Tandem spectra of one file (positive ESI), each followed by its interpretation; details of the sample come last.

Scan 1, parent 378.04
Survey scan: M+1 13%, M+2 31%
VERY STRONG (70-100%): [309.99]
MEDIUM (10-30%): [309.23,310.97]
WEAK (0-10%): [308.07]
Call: Ion formula probably C15H17Cl3N3O2+. What was isolated is the M+2 isotope of that ion. Retention time: 43.6 min. Energy setting: 35.

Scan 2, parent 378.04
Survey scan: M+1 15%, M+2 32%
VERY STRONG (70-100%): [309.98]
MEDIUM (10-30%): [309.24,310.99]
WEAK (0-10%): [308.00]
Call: Ion formula probably C15H17Cl3N3O2+. What was isolated is the M+2 isotope of that ion. Retention time: 43.8 min. Energy setting: 35.

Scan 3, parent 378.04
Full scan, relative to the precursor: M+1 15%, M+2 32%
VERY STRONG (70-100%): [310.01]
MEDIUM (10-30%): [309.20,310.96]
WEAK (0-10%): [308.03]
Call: Ion formula probably C15H17Cl3N3O2+. What was isolated is the M+2 isotope of that ion. Retention time: 43.9 min. Energy setting: 35.

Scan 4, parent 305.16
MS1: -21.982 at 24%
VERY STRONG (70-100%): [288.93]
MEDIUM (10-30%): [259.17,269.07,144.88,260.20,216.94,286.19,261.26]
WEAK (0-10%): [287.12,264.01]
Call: Ion formula probably C14H25O7+. The call may need more than this one scan. Retention time: 43.9 min. Energy setting: 35.

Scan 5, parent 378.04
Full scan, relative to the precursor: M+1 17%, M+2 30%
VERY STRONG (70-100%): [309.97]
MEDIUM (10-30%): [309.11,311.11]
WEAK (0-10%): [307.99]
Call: Ion formula probably C15H17Cl3N3O2+. What was isolated is the M+2 isotope of that ion. Retention time: 44.0 min. Energy setting: 35.

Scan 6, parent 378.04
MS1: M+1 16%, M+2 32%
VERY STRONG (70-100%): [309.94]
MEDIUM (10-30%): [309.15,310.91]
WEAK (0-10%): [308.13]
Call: Ion formula probably C15H17Cl3N3O2+. What was isolated is the M+2 isotope of that ion. Retention time: 44.1 min. Energy setting: 35.

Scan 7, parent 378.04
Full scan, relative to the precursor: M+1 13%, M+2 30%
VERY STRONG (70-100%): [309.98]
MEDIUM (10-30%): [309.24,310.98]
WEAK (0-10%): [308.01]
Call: Likely Prochloraz, CCCN(CCOc1c(Cl)cc(Cl)cc1Cl)C(=O)n1ccnc1 (C15H16Cl3N3O2, [M+H]+). What was isolated is the M+2 isotope of that ion. Estimated probability 0.86. Retention time: 44.2 min. Energy setting: 35.

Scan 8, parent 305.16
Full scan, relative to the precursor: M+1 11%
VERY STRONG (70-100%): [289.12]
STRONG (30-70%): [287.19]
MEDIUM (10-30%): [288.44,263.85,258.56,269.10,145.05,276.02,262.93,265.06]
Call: Ion formula probably C12H26NaO7+. The call may need more than this one scan. Retention time: 44.3 min. Energy setting: 35.

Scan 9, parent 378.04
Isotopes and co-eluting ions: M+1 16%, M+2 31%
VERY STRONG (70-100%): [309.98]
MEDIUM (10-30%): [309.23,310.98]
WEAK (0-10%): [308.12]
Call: Ion formula probably C15H17Cl3N3O2+. What was isolated is the M+2 isotope of that ion. Retention time: 44.3 min. Energy setting: 35.

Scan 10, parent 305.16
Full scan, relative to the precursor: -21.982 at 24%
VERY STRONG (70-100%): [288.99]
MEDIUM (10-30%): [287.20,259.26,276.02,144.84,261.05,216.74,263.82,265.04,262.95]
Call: Ion formula probably C12H26NaO7+. The call may need more than this one scan. Retention time: 44.4 min. Energy setting: 35.

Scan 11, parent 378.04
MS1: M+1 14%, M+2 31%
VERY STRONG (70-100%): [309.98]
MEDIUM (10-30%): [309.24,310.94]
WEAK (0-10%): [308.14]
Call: Likely Prochloraz, CCCN(CCOc1c(Cl)cc(Cl)cc1Cl)C(=O)n1ccnc1 (C15H16Cl3N3O2, [M+H]+). What was isolated is the M+2 isotope of that ion. Estimated probability 0.86. Retention time: 44.8 min. Energy setting: 35.

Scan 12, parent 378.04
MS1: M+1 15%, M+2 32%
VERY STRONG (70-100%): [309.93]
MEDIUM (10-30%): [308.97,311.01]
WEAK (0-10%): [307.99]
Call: Ion formula probably C15H17Cl3N3O2+. What was isolated is the M+2 isotope of that ion. Retention time: 44.9 min. Energy setting: 35.

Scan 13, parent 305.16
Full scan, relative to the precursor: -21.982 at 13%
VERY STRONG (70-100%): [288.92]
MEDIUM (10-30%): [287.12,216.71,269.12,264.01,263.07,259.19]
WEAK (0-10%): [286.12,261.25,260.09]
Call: Ion formula probably C12H26NaO7+. The call may need more than this one scan. Retention time: 45.0 min. Energy setting: 35.

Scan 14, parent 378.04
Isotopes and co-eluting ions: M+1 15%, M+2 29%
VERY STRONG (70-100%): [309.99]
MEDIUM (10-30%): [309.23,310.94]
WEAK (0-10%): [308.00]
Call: Ion formula probably C15H17Cl3N3O2+. What was isolated is the M+2 isotope of that ion. Retention time: 45.1 min. Energy setting: 35.

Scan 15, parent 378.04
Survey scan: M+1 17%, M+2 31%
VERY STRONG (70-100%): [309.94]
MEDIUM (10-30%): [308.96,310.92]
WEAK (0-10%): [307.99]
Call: Ion formula probably C15H17Cl3N3O2+. What was isolated is the M+2 isotope of that ion. Retention time: 45.2 min. Energy setting: 35.

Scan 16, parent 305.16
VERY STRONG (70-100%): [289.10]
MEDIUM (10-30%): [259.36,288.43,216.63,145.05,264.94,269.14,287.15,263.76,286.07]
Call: Ion formula probably C12H26NaO7+. The call may need more than this one scan. Retention time: 45.2 min. Energy setting: 35.

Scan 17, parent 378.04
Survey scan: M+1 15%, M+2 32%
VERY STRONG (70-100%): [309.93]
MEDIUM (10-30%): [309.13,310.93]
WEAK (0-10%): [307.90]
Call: Ion formula probably C15H17Cl3N3O2+. What was isolated is the M+2 isotope of that ion. Retention time: 45.3 min. Energy setting: 35.

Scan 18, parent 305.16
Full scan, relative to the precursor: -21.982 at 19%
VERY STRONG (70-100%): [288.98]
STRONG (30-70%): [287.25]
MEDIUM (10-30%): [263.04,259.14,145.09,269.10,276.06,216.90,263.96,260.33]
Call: Ion formula probably C12H26NaO7+. The call may need more than this one scan. Retention time: 45.3 min. Energy setting: 35.

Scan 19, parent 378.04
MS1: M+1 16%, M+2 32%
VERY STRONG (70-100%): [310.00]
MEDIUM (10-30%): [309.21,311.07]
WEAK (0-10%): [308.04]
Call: Likely Prochloraz, CCCN(CCOc1c(Cl)cc(Cl)cc1Cl)C(=O)n1ccnc1 (C15H16Cl3N3O2, [M+H]+). What was isolated is the M+2 isotope of that ion. Estimated probability 0.88. Retention time: 45.4 min. Energy setting: 35.

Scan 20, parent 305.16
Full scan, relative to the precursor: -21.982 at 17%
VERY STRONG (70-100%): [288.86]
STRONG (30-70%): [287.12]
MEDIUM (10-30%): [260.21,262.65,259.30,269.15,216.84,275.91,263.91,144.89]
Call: Ion formula probably C12H26NaO7+. The call may need more than this one scan. Retention time: 45.4 min. Energy setting: 35.

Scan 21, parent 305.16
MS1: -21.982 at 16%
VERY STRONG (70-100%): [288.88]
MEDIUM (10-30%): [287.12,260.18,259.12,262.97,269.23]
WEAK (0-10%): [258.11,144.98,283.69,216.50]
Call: Ion formula probably C12H26NaO7+. The call may need more than this one scan. Retention time: 45.5 min. Energy setting: 35.

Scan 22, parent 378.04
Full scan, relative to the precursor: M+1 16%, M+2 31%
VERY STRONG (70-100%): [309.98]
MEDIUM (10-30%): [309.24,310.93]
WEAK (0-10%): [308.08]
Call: Ion formula probably C15H17Cl3N3O2+. What was isolated is the M+2 isotope of that ion. Retention time: 45.6 min. Energy setting: 35.

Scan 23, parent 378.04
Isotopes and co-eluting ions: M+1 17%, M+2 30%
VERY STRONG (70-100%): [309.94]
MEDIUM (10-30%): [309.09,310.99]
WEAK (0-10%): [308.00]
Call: Ion formula probably C15H17Cl3N3O2+. What was isolated is the M+2 isotope of that ion. Retention time: 45.6 min. Energy setting: 35.

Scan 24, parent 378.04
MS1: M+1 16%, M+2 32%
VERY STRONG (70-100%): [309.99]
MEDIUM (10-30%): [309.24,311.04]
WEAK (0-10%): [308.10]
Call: Likely Prochloraz, CCCN(CCOc1c(Cl)cc(Cl)cc1Cl)C(=O)n1ccnc1 (C15H16Cl3N3O2, [M+H]+). What was isolated is the M+2 isotope of that ion. Estimated probability 0.87. Retention time: 45.7 min. Energy setting: 35.

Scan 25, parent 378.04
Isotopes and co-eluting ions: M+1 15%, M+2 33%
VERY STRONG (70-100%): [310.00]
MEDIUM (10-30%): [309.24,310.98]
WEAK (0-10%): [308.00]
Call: Ion formula probably C15H17Cl3N3O2+. What was isolated is the M+2 isotope of that ion. Retention time: 45.8 min. Energy setting: 35.

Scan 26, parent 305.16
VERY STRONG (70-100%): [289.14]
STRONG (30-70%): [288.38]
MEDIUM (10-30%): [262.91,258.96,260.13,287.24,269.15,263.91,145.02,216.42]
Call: Ion formula probably C12H26NaO7+. The call may need more than this one scan. The spectrum may be mixed. Retention time: 45.8 min. Energy setting: 35.

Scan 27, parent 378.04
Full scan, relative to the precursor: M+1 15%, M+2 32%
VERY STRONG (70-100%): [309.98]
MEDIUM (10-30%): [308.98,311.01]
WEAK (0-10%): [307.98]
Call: Ion formula probably C15H17Cl3N3O2+. What was isolated is the M+2 isotope of that ion. Retention time: 45.9 min. Energy setting: 35.

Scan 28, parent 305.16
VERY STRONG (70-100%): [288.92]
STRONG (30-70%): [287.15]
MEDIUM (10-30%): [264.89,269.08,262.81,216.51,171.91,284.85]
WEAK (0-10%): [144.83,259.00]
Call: Ion formula probably C12H26NaO7+. The call may need more than this one scan. The spectrum may be mixed. Retention time: 46.0 min. Energy setting: 35.

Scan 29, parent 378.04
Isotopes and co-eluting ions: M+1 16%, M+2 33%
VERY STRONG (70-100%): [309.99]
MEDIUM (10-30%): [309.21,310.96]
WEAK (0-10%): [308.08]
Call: Ion formula probably C15H17Cl3N3O2+. What was isolated is the M+2 isotope of that ion. Retention time: 46.0 min. Energy setting: 35.

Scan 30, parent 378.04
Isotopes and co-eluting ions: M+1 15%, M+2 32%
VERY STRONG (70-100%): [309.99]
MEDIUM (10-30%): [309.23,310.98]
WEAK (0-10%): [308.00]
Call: Ion formula probably C15H17Cl3N3O2+. What was isolated is the M+2 isotope of that ion. Retention time: 46.1 min. Energy setting: 35.

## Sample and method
Organism listed for the study: Lotus japonicus
MS platform: LTQ-FT (Thermo Fisher Scientific)
This injection: tissue: leaf; ecotype: MG-20; organism: Lotus japonicus
Study: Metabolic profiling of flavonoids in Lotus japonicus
